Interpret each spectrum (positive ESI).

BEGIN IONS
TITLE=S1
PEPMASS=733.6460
70.0648 6 C4H8N+
84.0806 66 C5H10N+
95.0849 4
116.0704 16 C5H10NO2+
129.1019 100 C6H13N2O+
147.1126 26 C6H15N2O2+
173.0911 8 C7H13N2O3+
406.3314 9 C25H44NO3+
419.3625 5 C26H47N2O2+
437.3735 20 C26H49N2O3+
733.6437 100 C45H85N2O5+ precursor
END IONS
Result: C45H85N2O5+; most likely C45H84N2O5 as [M+H]+. No structure assigned. Estimated probability 0.86. RT = 1302 s.
Chance of each structure for C45H84N2O5 [M+H]+: CCCCCCCCCC=CCCCCCCCC(=O)OC(C=CCCCCCCCCC)CCCCCCCCC(=O)NC(CCCN)C(=O)O 0.50 | none of these 0.50

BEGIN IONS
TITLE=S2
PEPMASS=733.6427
70.0644 5 C4H8N+
84.0805 60 C5H10N+
95.0847 5 C7H11+
109.1010 4 C8H13+
116.0702 19 C5H10NO2+
129.1019 100 C6H13N2O+
147.1127 30 C6H15N2O2+
173.0914 8 C7H13N2O3+
406.3320 11 C25H44NO3+
419.3632 6 C26H47N2O2+
437.3739 19 C26H49N2O3+
455.3836 8 C26H51N2O4+
733.6438 87 C45H85N2O5+ precursor
END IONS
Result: C45H85N2O5+; most likely C45H84N2O5 as [M+H]+. No structure assigned. Estimated probability 0.86. RT = 1303 s.
Chance of each structure for C45H84N2O5 [M+H]+: CCCCCCCCCC=CCCCCCCCC(=O)OC(C=CCCCCCCCCC)CCCCCCCCC(=O)NC(CCCN)C(=O)O 0.50 | none of these 0.50

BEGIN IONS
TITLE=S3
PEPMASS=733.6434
70.0650 7 C4H8N+
84.0805 58 C5H10N+
95.0855 4 C7H11+
129.1020 100 C6H13N2O+
147.1127 27 C6H15N2O2+
155.0816 5 C7H11N2O2+
173.0926 6 C7H13N2O3+
406.3331 9 C25H44NO3+
419.3631 5 C26H47N2O2+
437.3747 21 C26H49N2O3+
455.3850 9 C26H51N2O4+
733.6450 96 C45H85N2O5+ precursor
END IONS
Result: C45H85N2O5+; most likely C45H84N2O5 as [M+H]+. No structure assigned. Estimated probability 0.86. RT = 1304 s.
Chance of each structure for C45H84N2O5 [M+H]+: CCCCCCCCCC=CCCCCCCCC(=O)OC(C=CCCCCCCCCC)CCCCCCCCC(=O)NC(CCCN)C(=O)O 0.50 | none of these 0.50

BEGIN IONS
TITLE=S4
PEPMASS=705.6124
70.0647 28 C4H8N+
95.0853 4 C7H11+
115.0864 85 C5H11N2O+
116.0703 22 C5H10NO2+
133.0969 11 C5H13N2O2+
141.0654 4 C6H9N2O2+
159.0762 5 C6H11N2O3+
291.2683 7 C20H35O+
387.3370 7 C25H43N2O+
397.3423 4 C23H45N2O3+
406.3323 20 C25H44NO3+
407.3351 5
423.3577 10 C25H47N2O3+
705.6140 100 C43H81N2O5+ precursor
END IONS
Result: C43H81N2O5+; most likely C43H80N2O5 as [M+H]+. No structure assigned. Estimated probability 0.95. RT = 1306 s.
Chance of each structure for C43H80N2O5 [M+H]+: CCCCCCCCC=CCCCCCCCC(=O)OC(C=CCCCCCCCC)CCCCCCCCC(=O)NC(CCCN)C(=O)O 0.17 | CCCCCCCCC=CCCCCCCCC(=O)OC(CCCCCCCC=CCCCCCCCC)CC(=O)NC(CCCN)C(=O)O (in silico) 0.08 | CCCCCCC=CCC=CCCCCCCCCCC(=O)OC(CCCCCCCC)CCCCCCCC(=O)NC(CCCN)C(=O)O 0.04 | none of these 0.71

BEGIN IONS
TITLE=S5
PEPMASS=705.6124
70.0649 28 C4H8N+
95.0854 3 C7H11+
115.0866 84 C5H11N2O+
116.0705 22 C5H10NO2+
133.0972 10 C5H13N2O2+
141.0658 3 C6H9N2O2+
159.0764 5 C6H11N2O3+
291.2687 7 C20H35O+
387.3377 7 C25H43N2O+
397.3428 4 C23H45N2O3+
406.3329 19 C25H44NO3+
407.3361 4
423.3585 9 C25H47N2O3+
705.6143 100 C43H81N2O5+ precursor
END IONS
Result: C43H81N2O5+; most likely C43H80N2O5 as [M+H]+. No structure assigned. Estimated probability 0.96. RT = 1306 s.
Chance of each structure for C43H80N2O5 [M+H]+: CCCCCCCCC=CCCCCCCCC(=O)OC(C=CCCCCCCCC)CCCCCCCCC(=O)NC(CCCN)C(=O)O 0.17 | CCCCCCCCC=CCCCCCCCC(=O)OC(CCCCCCCC=CCCCCCCCC)CC(=O)NC(CCCN)C(=O)O (in silico) 0.08 | CCCCCCC=CCC=CCCCCCCCCCC(=O)OC(CCCCCCCC)CCCCCCCC(=O)NC(CCCN)C(=O)O 0.04 | none of these 0.71

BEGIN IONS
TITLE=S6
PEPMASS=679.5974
70.0647 25 C4H8N+
95.0854 3
115.0863 100 C5H11N2O+
116.0703 20 C5H10NO2+
133.0972 8 C5H13N2O2+
141.0658 3
159.0762 4
291.2680 4 C20H35O+
387.3375 4
406.3330 9 C25H44NO3+
423.3586 5 C25H47N2O3+
679.5981 75 C41H79N2O5+ precursor
END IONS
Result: C41H79N2O5+; most likely C41H78N2O5 as [M+H]+. No structure assigned. Estimated probability 0.99. RT = 1307 s.
Chance of each structure for C41H78N2O5 [M+H]+: CCCCCCCCC=CC(CCCCCCCCC(=O)NC(CCCN)C(=O)O)OC(=O)CCCCCCCCCCCCCCC 0.30 | CCCCCCCCC=CCCCCCCCC(CC(=O)NC(CCCN)C(=O)O)OC(=O)CCCCCCCCCCCCCCC (in silico) 0.06 | none of these 0.64

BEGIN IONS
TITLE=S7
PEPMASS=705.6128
70.0648 27 C4H8N+
95.0853 4 C7H11+
115.0866 84 C5H11N2O+
116.0704 22 C5H10NO2+
133.0972 10 C5H13N2O2+
141.0657 3
159.0760 5 C6H11N2O3+
291.2683 7 C20H35O+
387.3370 7 C25H43N2O+
397.3429 4 C23H45N2O3+
406.3329 20 C25H44NO3+
423.3584 9 C25H47N2O3+
441.3691 3
705.6143 100 C43H81N2O5+ precursor
END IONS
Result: C43H81N2O5+; most likely C43H80N2O5 as [M+H]+. No structure assigned. Estimated probability 0.96. RT = 1307 s.
Chance of each structure for C43H80N2O5 [M+H]+: CCCCCCCCC=CCCCCCCCC(=O)OC(C=CCCCCCCCC)CCCCCCCCC(=O)NC(CCCN)C(=O)O 0.17 | CCCCCCCCC=CCCCCCCCC(=O)OC(CCCCCCCC=CCCCCCCCC)CC(=O)NC(CCCN)C(=O)O (in silico) 0.08 | CCCCCCC=CCC=CCCCCCCCCCC(=O)OC(CCCCCCCC)CCCCCCCC(=O)NC(CCCN)C(=O)O 0.04 | none of these 0.71

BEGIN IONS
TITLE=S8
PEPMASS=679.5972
70.0645 24 C4H8N+
95.0853 3
109.1010 2
115.0862 100 C5H11N2O+
116.0702 20 C5H10NO2+
133.0971 8 C5H13N2O2+
141.0654 3
159.0763 4 C6H11N2O3+
291.2683 4 C20H35O+
371.3268 2
387.3368 4
406.3316 9 C25H44NO3+
423.3582 4 C25H47N2O3+
679.5975 71 C41H79N2O5+ precursor
END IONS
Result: C41H79N2O5+; most likely C41H78N2O5 as [M+H]+. No structure assigned. Estimated probability 0.99. RT = 1308 s.
Chance of each structure for C41H78N2O5 [M+H]+: CCCCCCCCC=CC(CCCCCCCCC(=O)NC(CCCN)C(=O)O)OC(=O)CCCCCCCCCCCCCCC 0.30 | CCCCCCCCC=CCCCCCCCC(CC(=O)NC(CCCN)C(=O)O)OC(=O)CCCCCCCCCCCCCCC (in silico) 0.06 | none of these 0.64

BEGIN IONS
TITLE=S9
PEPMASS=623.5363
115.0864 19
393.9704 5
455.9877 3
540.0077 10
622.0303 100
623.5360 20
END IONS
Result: The ion is C37H71N2O5+. This scan alone may not settle the call. Much of the strong signal is not assigned to this ion. RT = 1313 s

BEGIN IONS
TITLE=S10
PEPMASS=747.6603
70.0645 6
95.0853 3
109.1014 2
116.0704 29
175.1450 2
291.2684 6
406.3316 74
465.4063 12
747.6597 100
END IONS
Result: Low-mass fragments fit 116.0704 C5H10NO2+, 70.0645 C4H8N+. Tentative formulas, best first: C46H87N2O5+ 0.21. RT = 1315 s

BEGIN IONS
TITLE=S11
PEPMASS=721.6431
70.0650 13 C4H8N+
84.0810 4 C5H10N+
115.0865 39 C5H11N2O+
133.0961 3 C5H13N2O2+
291.2686 4 C20H35O+
380.3162 12 C23H42NO3+
406.3324 46 C25H44NO3+
465.4040 7 C28H53N2O3+
719.6285 16
721.6438 100 C44H85N2O5+ precursor
END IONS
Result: C44H85N2O5+; most likely C44H84N2O5 as [M+H]+. No structure assigned. Estimated probability 0.72. RT = 1315 s.
Chance of each structure for C44H84N2O5 [M+H]+: CCCCCCCCC=CCCCC(CCCCCCCC(=O)NC(CCCN)C(=O)O)OC(=O)CCCCCCCCCCCCCCCC 0.11 | CCCCCCCCCCC=CCCCC(CCCCCCCC(=O)NC(CCCN)C(=O)O)OC(=O)CCCCCCCCCCCCCC 0.08 | CCCCCCCCC=CCCCCCCCCCCCC(=O)OC(CCCCCCCC)CCCCCCCC(=O)NC(CCCN)C(=O)O 0.05 | CCCCCCCCC=CCCCCCCCCCC(=O)OC(CCCCCCCCCC)CCCCCCCC(=O)NC(CCCN)C(=O)O 0.05 | CCCCCCCCCC=CCCCCCCCCCC(=O)OC(CCCCCCCCC)CCCCCCCC(=O)NC(CCCN)C(=O)O 0.04 | none of these 0.67

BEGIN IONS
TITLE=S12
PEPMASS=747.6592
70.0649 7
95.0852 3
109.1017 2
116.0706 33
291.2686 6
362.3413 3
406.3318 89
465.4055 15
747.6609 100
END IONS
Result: Low-mass fragments fit 116.0706 C5H10NO2+, 70.0649 C4H8N+. Tentative formulas, best first: C46H87N2O5+ 0.12. RT = 1316 s

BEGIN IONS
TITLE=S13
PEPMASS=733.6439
70.0646 5 C4H8N+
84.0806 41 C5H10N+
95.0849 3
129.1021 77 C6H13N2O+
147.1131 24 C6H15N2O2+
291.2696 5 C20H35O+
406.3312 8 C25H44NO3+
437.3747 21 C26H49N2O3+
455.3857 8 C26H51N2O4+
733.6443 100 C45H85N2O5+ precursor
END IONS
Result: C45H85N2O5+; most likely C45H84N2O5 as [M+H]+. No structure assigned. Estimated probability 0.86. RT = 1316 s.
Chance of each structure for C45H84N2O5 [M+H]+: CCCCCCCCCC=CCCCCCCCC(=O)OC(C=CCCCCCCCCC)CCCCCCCCC(=O)NC(CCCN)C(=O)O 0.50 | none of these 0.50

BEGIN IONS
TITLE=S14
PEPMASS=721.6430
70.0647 9 C4H8N+
84.0806 4 C5H10N+
116.0705 30 C5H10NO2+
129.1022 5 C6H13N2O+
380.3156 11 C23H42NO3+
406.3323 49 C25H44NO3+
719.6295 14
721.6448 100 C44H85N2O5+ precursor
END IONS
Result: C44H85N2O5+; most likely C44H84N2O5 as [M+H]+. No structure assigned. Likely class: Carboxylic acids and derivatives. This scan alone may not settle the call. Estimated probability 0.84. RT = 1316 s.
Chance of each structure for C44H84N2O5 [M+H]+: CCCCCCCCCC=CCCCCCCCC(=O)OC(CCCCCCCCCCC)CCCCCCCC(=O)NC(CCCN)C(=O)O 0.19 | CCCCCCCCCCC=CCCCC(CCCCCCCC(=O)NC(CCCN)C(=O)O)OC(=O)CCCCCCCCCCCCCC 0.08 | CCCCCCCCC=CCCCC(CCCCCCCC(=O)NC(CCCN)C(=O)O)OC(=O)CCCCCCCCCCCCCCCC 0.07 | CCCCCCCCCCC=CCCCCCC(CCCCCCCC(=O)NC(CCCN)C(=O)O)OC(=O)CCCCCCCCCCCC 0.06 | CCCCCCCCCC=CCCCCCCCCCC(=O)OC(CCCCCCCCC)CCCCCCCC(=O)NC(CCCN)C(=O)O 0.05 | none of these 0.55

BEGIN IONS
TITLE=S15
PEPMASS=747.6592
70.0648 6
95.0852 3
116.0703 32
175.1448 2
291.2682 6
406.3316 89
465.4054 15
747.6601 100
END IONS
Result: Low-mass fragments fit 116.0703 C5H10NO2+, 70.0648 C4H8N+. Tentative formulas, best first: C46H87N2O5+ 0.13. RT = 1317 s

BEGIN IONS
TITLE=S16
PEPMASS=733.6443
70.0647 4 C4H8N+
84.0807 45 C5H10N+
95.0844 3
116.0705 17 C5H10NO2+
129.1022 86 C6H13N2O+
147.1128 22 C6H15N2O2+
173.0911 6 C7H13N2O3+
406.3325 8 C25H44NO3+
419.3616 6 C26H47N2O2+
437.3735 20 C26H49N2O3+
455.3846 8 C26H51N2O4+
733.6443 100 C45H85N2O5+ precursor
END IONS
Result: C45H85N2O5+; most likely C45H84N2O5 as [M+H]+. No structure assigned. Estimated probability 0.86. RT = 1317 s.
Chance of each structure for C45H84N2O5 [M+H]+: CCCCCCCCCC=CCCCCCCCC(=O)OC(C=CCCCCCCCCC)CCCCCCCCC(=O)NC(CCCN)C(=O)O 0.50 | none of these 0.50

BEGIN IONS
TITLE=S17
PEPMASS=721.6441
70.0646 8 C4H8N+
84.0808 3 C5H10N+
109.1003 3 C8H13+
116.0706 29 C5H10NO2+
129.1018 4 C6H13N2O+
147.1128 1
380.3164 13 C23H42NO3+
406.3318 53 C25H44NO3+
465.4058 7 C28H53N2O3+
719.6287 10
721.6440 100 C44H85N2O5+ precursor
END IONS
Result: C44H85N2O5+; most likely C44H84N2O5 as [M+H]+. No structure assigned. This scan alone may not settle the call. Estimated probability 0.88. RT = 1318 s.
Chance of each structure for C44H84N2O5 [M+H]+: CCCCCCCCCC=CCCCCCCCC(=O)OC(CCCCCCCCCCC)CCCCCCCC(=O)NC(CCCN)C(=O)O 0.19 | CCCCCCCCCCC=CCCCC(CCCCCCCC(=O)NC(CCCN)C(=O)O)OC(=O)CCCCCCCCCCCCCC 0.08 | CCCCCCCCC=CCCCC(CCCCCCCC(=O)NC(CCCN)C(=O)O)OC(=O)CCCCCCCCCCCCCCCC 0.07 | CCCCCCCCCCC=CCCCCCC(CCCCCCCC(=O)NC(CCCN)C(=O)O)OC(=O)CCCCCCCCCCCC 0.06 | CCCCCCCCCC=CCCCCCCCCCC(=O)OC(CCCCCCCCC)CCCCCCCC(=O)NC(CCCN)C(=O)O 0.05 | none of these 0.55

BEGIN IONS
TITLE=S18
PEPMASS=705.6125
70.0647 27 C4H8N+
95.0852 4 C7H11+
115.0865 80 C5H11N2O+
116.0703 22 C5H10NO2+
133.0970 11 C5H13N2O2+
141.0656 3 C6H9N2O2+
159.0760 6 C6H11N2O3+
291.2682 7 C20H35O+
387.3370 7 C25H43N2O+
397.3430 4 C23H45N2O3+
406.3327 20 C25H44NO3+
407.3355 5
423.3583 9 C25H47N2O3+
705.6145 100 C43H81N2O5+ precursor
END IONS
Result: C43H81N2O5+; most likely C43H80N2O5 as [M+H]+. No structure assigned. Estimated probability 0.95. RT = 1319 s.
Chance of each structure for C43H80N2O5 [M+H]+: CCCCCCCCC=CCCCCCCCC(=O)OC(C=CCCCCCCCC)CCCCCCCCC(=O)NC(CCCN)C(=O)O 0.17 | CCCCCCCCC=CCCCCCCCC(=O)OC(CCCCCCCC=CCCCCCCCC)CC(=O)NC(CCCN)C(=O)O (in silico) 0.08 | CCCCCCC=CCC=CCCCCCCCCCC(=O)OC(CCCCCCCC)CCCCCCCC(=O)NC(CCCN)C(=O)O 0.04 | none of these 0.71

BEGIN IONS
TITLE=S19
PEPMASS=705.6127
70.0649 27 C4H8N+
95.0854 4 C7H11+
115.0868 79 C5H11N2O+
116.0705 22 C5H10NO2+
133.0972 10 C5H13N2O2+
141.0658 3 C6H9N2O2+
159.0765 6 C6H11N2O3+
291.2688 7 C20H35O+
387.3377 7 C25H43N2O+
397.3434 4 C23H45N2O3+
406.3332 20 C25H44NO3+
407.3357 5
423.3589 9 C25H47N2O3+
705.6157 100 C43H81N2O5+ precursor
END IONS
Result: C43H81N2O5+; most likely C43H80N2O5 as [M+H]+. No structure assigned. Estimated probability 0.95. RT = 1320 s.
Chance of each structure for C43H80N2O5 [M+H]+: CCCCCCCCC=CCCCCCCCC(=O)OC(C=CCCCCCCCC)CCCCCCCCC(=O)NC(CCCN)C(=O)O 0.17 | CCCCCCCCC=CCCCCCCCC(=O)OC(CCCCCCCC=CCCCCCCCC)CC(=O)NC(CCCN)C(=O)O (in silico) 0.08 | CCCCCCC=CCC=CCCCCCCCCCC(=O)OC(CCCCCCCC)CCCCCCCC(=O)NC(CCCN)C(=O)O 0.04 | none of these 0.71

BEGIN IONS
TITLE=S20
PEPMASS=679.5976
70.0648 24 C4H8N+
95.0855 3
115.0865 100 C5H11N2O+
116.0706 20 C5H10NO2+
133.0974 8 C5H13N2O2+
141.0661 3
159.0765 4 C6H11N2O3+
291.2688 4
371.3274 2
387.3378 3
406.3333 10 C25H44NO3+
423.3586 5 C25H47N2O3+
679.5989 78 C41H79N2O5+ precursor
END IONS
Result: C41H79N2O5+; most likely C41H78N2O5 as [M+H]+. No structure assigned. Likely class: Carboxylic acids and derivatives. Estimated probability 0.99. RT = 1320 s.
Chance of each structure for C41H78N2O5 [M+H]+: CCCCCCCCC=CC(CCCCCCCCC(=O)NC(CCCN)C(=O)O)OC(=O)CCCCCCCCCCCCCCC 0.30 | CCCCCCCCC=CCCCCCCCC(CC(=O)NC(CCCN)C(=O)O)OC(=O)CCCCCCCCCCCCCCC (in silico) 0.06 | none of these 0.64

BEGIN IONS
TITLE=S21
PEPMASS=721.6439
70.0648 6 C4H8N+
84.0801 2 C5H10N+
95.0860 2 C7H11+
109.1012 1
116.0707 26 C5H10NO2+
129.1018 4 C6H13N2O+
175.1451 2 C8H19N2O2+
291.2681 4 C20H35O+
380.3169 16 C23H42NO3+
406.3322 48 C25H44NO3+
465.4045 8 C28H53N2O3+
719.6299 5
721.6454 100 C44H85N2O5+ precursor
END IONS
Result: C44H85N2O5+; most likely C44H84N2O5 as [M+H]+. No structure assigned. Likely class: Carboxylic acids and derivatives. This scan alone may not settle the call. Estimated probability 0.89. RT = 1321 s.
Chance of each structure for C44H84N2O5 [M+H]+: CCCCCCCCCC=CCCCCCCCC(=O)OC(CCCCCCCCCCC)CCCCCCCC(=O)NC(CCCN)C(=O)O 0.19 | CCCCCCCCCCC=CCCCC(CCCCCCCC(=O)NC(CCCN)C(=O)O)OC(=O)CCCCCCCCCCCCCC 0.08 | CCCCCCCCC=CCCCC(CCCCCCCC(=O)NC(CCCN)C(=O)O)OC(=O)CCCCCCCCCCCCCCCC 0.07 | CCCCCCCCCCC=CCCCCCC(CCCCCCCC(=O)NC(CCCN)C(=O)O)OC(=O)CCCCCCCCCCCC 0.06 | CCCCCCCCCC=CCCCCCCCCCC(=O)OC(CCCCCCCCC)CCCCCCCC(=O)NC(CCCN)C(=O)O 0.05 | none of these 0.55

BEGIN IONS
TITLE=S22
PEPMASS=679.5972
70.0648 29 C4H8N+
95.0853 3
109.1012 2
115.0865 100 C5H11N2O+
116.0705 21 C5H10NO2+
133.0974 9 C5H13N2O2+
141.0658 3
159.0763 5 C6H11N2O3+
291.2688 5 C20H35O+
371.3276 3
387.3374 4
406.3332 11 C25H44NO3+
423.3584 5 C25H47N2O3+
679.5986 69 C41H79N2O5+ precursor
END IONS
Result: C41H79N2O5+; most likely C41H78N2O5 as [M+H]+. No structure assigned. Likely class: Carboxylic acids and derivatives. Estimated probability 0.99. RT = 1321 s.
Chance of each structure for C41H78N2O5 [M+H]+: CCCCCCCCC=CC(CCCCCCCCC(=O)NC(CCCN)C(=O)O)OC(=O)CCCCCCCCCCCCCCC 0.30 | CCCCCCCCC=CCCCCCCCC(CC(=O)NC(CCCN)C(=O)O)OC(=O)CCCCCCCCCCCCCCC (in silico) 0.06 | none of these 0.64

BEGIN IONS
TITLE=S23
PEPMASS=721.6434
70.0647 8 C4H8N+
84.0806 2
95.0850 2 C7H11+
109.1010 2 C8H13+
116.0705 29 C5H10NO2+
121.1009 1
129.1026 3 C6H13N2O+
175.1463 2
291.2682 4 C20H35O+
380.3159 15 C23H42NO3+
406.3319 50 C25H44NO3+
465.4052 8 C28H53N2O3+
719.6297 5
721.6448 100 C44H85N2O5+ precursor
END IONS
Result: C44H85N2O5+; most likely C44H84N2O5 as [M+H]+. No structure assigned. This scan alone may not settle the call. Estimated probability 0.86. RT = 1321 s.
Chance of each structure for C44H84N2O5 [M+H]+: CCCCCCCCCC=CCCCCCCCC(=O)OC(CCCCCCCCCCC)CCCCCCCC(=O)NC(CCCN)C(=O)O 0.19 | CCCCCCCCCCC=CCCCC(CCCCCCCC(=O)NC(CCCN)C(=O)O)OC(=O)CCCCCCCCCCCCCC 0.08 | CCCCCCCCC=CCCCC(CCCCCCCC(=O)NC(CCCN)C(=O)O)OC(=O)CCCCCCCCCCCCCCCC 0.07 | CCCCCCCCCCC=CCCCCCC(CCCCCCCC(=O)NC(CCCN)C(=O)O)OC(=O)CCCCCCCCCCCC 0.06 | CCCCCCCCCC=CCCCCCCCCCC(=O)OC(CCCCCCCCC)CCCCCCCC(=O)NC(CCCN)C(=O)O 0.05 | none of these 0.55

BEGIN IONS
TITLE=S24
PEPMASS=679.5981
70.0649 29 C4H8N+
95.0854 4
109.1011 2
115.0865 100 C5H11N2O+
116.0706 23 C5H10NO2+
133.0974 10 C5H13N2O2+
141.0658 3
159.0766 4 C6H11N2O3+
291.2686 5 C20H35O+
371.3274 3
387.3378 4
406.3327 12 C25H44NO3+
423.3582 5 C25H47N2O3+
679.5983 68 C41H79N2O5+ precursor
END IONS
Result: C41H79N2O5+; most likely C41H78N2O5 as [M+H]+. No structure assigned. Likely class: Carboxylic acids and derivatives. Estimated probability 0.99. RT = 1322 s.
Chance of each structure for C41H78N2O5 [M+H]+: CCCCCCCCC=CC(CCCCCCCCC(=O)NC(CCCN)C(=O)O)OC(=O)CCCCCCCCCCCCCCC 0.30 | CCCCCCCCC=CCCCCCCCC(CC(=O)NC(CCCN)C(=O)O)OC(=O)CCCCCCCCCCCCCCC (in silico) 0.06 | none of these 0.64

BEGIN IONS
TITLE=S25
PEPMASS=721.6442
70.0646 10 C4H8N+
81.0697 1
84.0805 1
95.0849 3 C7H11+
109.1010 2
116.0701 33 C5H10NO2+
129.1016 3 C6H13N2O+
175.1446 2
291.2685 5 C20H35O+
380.3154 19 C23H42NO3+
406.3308 58 C25H44NO3+
465.4052 9 C28H53N2O3+
719.6274 3
721.6432 100 C44H85N2O5+ precursor
END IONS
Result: C44H85N2O5+; most likely C44H84N2O5 as [M+H]+. No structure assigned. This scan alone may not settle the call. Estimated probability 0.88. RT = 1323 s.
Chance of each structure for C44H84N2O5 [M+H]+: CCCCCCCCCC=CCCCCCCCC(=O)OC(CCCCCCCCCCC)CCCCCCCC(=O)NC(CCCN)C(=O)O 0.19 | CCCCCCCCCCC=CCCCC(CCCCCCCC(=O)NC(CCCN)C(=O)O)OC(=O)CCCCCCCCCCCCCC 0.08 | CCCCCCCCC=CCCCC(CCCCCCCC(=O)NC(CCCN)C(=O)O)OC(=O)CCCCCCCCCCCCCCCC 0.07 | CCCCCCCCCCC=CCCCCCC(CCCCCCCC(=O)NC(CCCN)C(=O)O)OC(=O)CCCCCCCCCCCC 0.06 | CCCCCCCCCC=CCCCCCCCCCC(=O)OC(CCCCCCCCC)CCCCCCCC(=O)NC(CCCN)C(=O)O 0.05 | none of these 0.55

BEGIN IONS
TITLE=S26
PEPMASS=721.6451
70.0647 9 C4H8N+
81.0694 2
84.0806 2
95.0851 2
109.1010 2
116.0704 39 C5H10NO2+
129.1022 2
175.1453 2
291.2685 6 C20H35O+
380.3159 22 C23H42NO3+
406.3316 70 C25H44NO3+
465.4050 10 C28H53N2O3+
719.6279 2
721.6438 100 C44H85N2O5+ precursor
END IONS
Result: C44H85N2O5+; most likely C44H84N2O5 as [M+H]+. No structure assigned. This scan alone may not settle the call. Estimated probability 0.87. RT = 1324 s.
Chance of each structure for C44H84N2O5 [M+H]+: CCCCCCCCCC=CCCCCCCCC(=O)OC(CCCCCCCCCCC)CCCCCCCC(=O)NC(CCCN)C(=O)O 0.19 | CCCCCCCCCCC=CCCCC(CCCCCCCC(=O)NC(CCCN)C(=O)O)OC(=O)CCCCCCCCCCCCCC 0.08 | CCCCCCCCC=CCCCC(CCCCCCCC(=O)NC(CCCN)C(=O)O)OC(=O)CCCCCCCCCCCCCCCC 0.07 | CCCCCCCCCCC=CCCCCCC(CCCCCCCC(=O)NC(CCCN)C(=O)O)OC(=O)CCCCCCCCCCCC 0.06 | CCCCCCCCCC=CCCCCCCCCCC(=O)OC(CCCCCCCCC)CCCCCCCC(=O)NC(CCCN)C(=O)O 0.05 | none of these 0.55

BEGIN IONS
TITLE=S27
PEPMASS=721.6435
70.0647 8 C4H8N+
83.0851 2
95.0850 4 C7H11+
109.1012 2
116.0702 36 C5H10NO2+
129.1017 2
175.1446 2
291.2679 6 C20H35O+
380.3154 22 C23H42NO3+
406.3316 69 C25H44NO3+
465.4046 11 C28H53N2O3+
719.6302 3
721.6437 100 C44H85N2O5+ precursor
END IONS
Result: C44H85N2O5+; most likely C44H84N2O5 as [M+H]+. No structure assigned. This scan alone may not settle the call. Estimated probability 0.86. RT = 1325 s.
Chance of each structure for C44H84N2O5 [M+H]+: CCCCCCCCCC=CCCCCCCCC(=O)OC(CCCCCCCCCCC)CCCCCCCC(=O)NC(CCCN)C(=O)O 0.19 | CCCCCCCCCCC=CCCCC(CCCCCCCC(=O)NC(CCCN)C(=O)O)OC(=O)CCCCCCCCCCCCCC 0.08 | CCCCCCCCC=CCCCC(CCCCCCCC(=O)NC(CCCN)C(=O)O)OC(=O)CCCCCCCCCCCCCCCC 0.07 | CCCCCCCCCCC=CCCCCCC(CCCCCCCC(=O)NC(CCCN)C(=O)O)OC(=O)CCCCCCCCCCCC 0.06 | CCCCCCCCCC=CCCCCCCCCCC(=O)OC(CCCCCCCCC)CCCCCCCC(=O)NC(CCCN)C(=O)O 0.05 | none of these 0.55

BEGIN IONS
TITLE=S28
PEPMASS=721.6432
70.0649 9 C4H8N+
81.0698 2
95.0858 3 C7H11+
109.1011 2
116.0702 32 C5H10NO2+
129.1017 3 C6H13N2O+
135.1168 1
175.1450 2
291.2680 6 C20H35O+
380.3158 22 C23H42NO3+
406.3313 67 C25H44NO3+
465.4050 10 C28H53N2O3+
719.6259 2
721.6438 100 C44H85N2O5+ precursor
END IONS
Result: C44H85N2O5+; most likely C44H84N2O5 as [M+H]+. No structure assigned. This scan alone may not settle the call. Estimated probability 0.85. RT = 1325 s.
Chance of each structure for C44H84N2O5 [M+H]+: CCCCCCCCCC=CCCCCCCCC(=O)OC(CCCCCCCCCCC)CCCCCCCC(=O)NC(CCCN)C(=O)O 0.19 | CCCCCCCCCCC=CCCCC(CCCCCCCC(=O)NC(CCCN)C(=O)O)OC(=O)CCCCCCCCCCCCCC 0.08 | CCCCCCCCC=CCCCC(CCCCCCCC(=O)NC(CCCN)C(=O)O)OC(=O)CCCCCCCCCCCCCCCC 0.07 | CCCCCCCCCCC=CCCCCCC(CCCCCCCC(=O)NC(CCCN)C(=O)O)OC(=O)CCCCCCCCCCCC 0.06 | CCCCCCCCCC=CCCCCCCCCCC(=O)OC(CCCCCCCCC)CCCCCCCC(=O)NC(CCCN)C(=O)O 0.05 | none of these 0.55

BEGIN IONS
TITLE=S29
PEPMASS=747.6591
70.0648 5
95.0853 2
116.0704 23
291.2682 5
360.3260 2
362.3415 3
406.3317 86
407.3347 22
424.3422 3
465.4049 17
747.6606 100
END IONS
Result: Low-mass fragments fit 116.0704 C5H10NO2+, 70.0648 C4H8N+. RT = 1326 s

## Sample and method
Source: Ruegeria
Mass spectrometer: impact II
Medium: agar
Extract: Wet
Strain: Ofav3-42
Project: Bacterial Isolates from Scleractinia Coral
